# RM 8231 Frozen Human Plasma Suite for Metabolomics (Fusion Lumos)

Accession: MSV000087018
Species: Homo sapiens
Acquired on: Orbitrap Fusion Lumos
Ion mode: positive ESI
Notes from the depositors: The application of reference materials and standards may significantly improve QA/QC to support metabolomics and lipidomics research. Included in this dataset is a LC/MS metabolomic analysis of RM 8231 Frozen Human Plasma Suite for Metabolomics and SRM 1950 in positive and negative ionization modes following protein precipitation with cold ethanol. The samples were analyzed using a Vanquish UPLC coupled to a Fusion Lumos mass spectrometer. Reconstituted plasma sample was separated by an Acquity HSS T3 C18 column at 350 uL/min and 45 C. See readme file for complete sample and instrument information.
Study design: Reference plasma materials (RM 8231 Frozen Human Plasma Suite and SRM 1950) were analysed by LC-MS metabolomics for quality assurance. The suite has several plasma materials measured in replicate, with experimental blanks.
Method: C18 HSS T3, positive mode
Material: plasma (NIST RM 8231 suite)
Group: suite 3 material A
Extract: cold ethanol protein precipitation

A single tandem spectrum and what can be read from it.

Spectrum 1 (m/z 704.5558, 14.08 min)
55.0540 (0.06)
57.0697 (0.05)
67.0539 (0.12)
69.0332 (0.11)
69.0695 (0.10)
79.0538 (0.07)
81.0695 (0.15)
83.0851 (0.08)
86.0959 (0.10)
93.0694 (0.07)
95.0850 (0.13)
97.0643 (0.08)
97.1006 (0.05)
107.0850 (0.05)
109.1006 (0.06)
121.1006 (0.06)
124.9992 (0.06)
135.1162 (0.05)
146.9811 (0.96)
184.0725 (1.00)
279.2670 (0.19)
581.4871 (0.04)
Probably PC O-31:1, C39H78NO7P, as [M+H]+. Estimated probability 0.77.
Peak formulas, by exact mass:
- m/z 55.0540 C4H7+
- m/z 57.0697 C4H9+
- m/z 67.0539 C5H7+
- m/z 69.0332 C4H5O+
- m/z 69.0695 C5H9+
- m/z 79.0538 C6H7+
- m/z 81.0695 C6H9+
- m/z 83.0851 C6H11+
- m/z 86.0959 C5H12N+
- m/z 93.0694 C7H9+
- m/z 95.0850 C7H11+
- m/z 97.0643 C6H9O+
- m/z 97.1006 C7H13+
- m/z 107.0850 C8H11+
- m/z 109.1006 C8H13+
- m/z 121.1006 C9H13+
- m/z 124.9992 C2H6O4P+
- m/z 135.1162 C10H15+
- m/z 184.0725 C5H15NO4P+
- m/z 279.2670 C19H35O+
- m/z 581.4871 C32H70O6P+
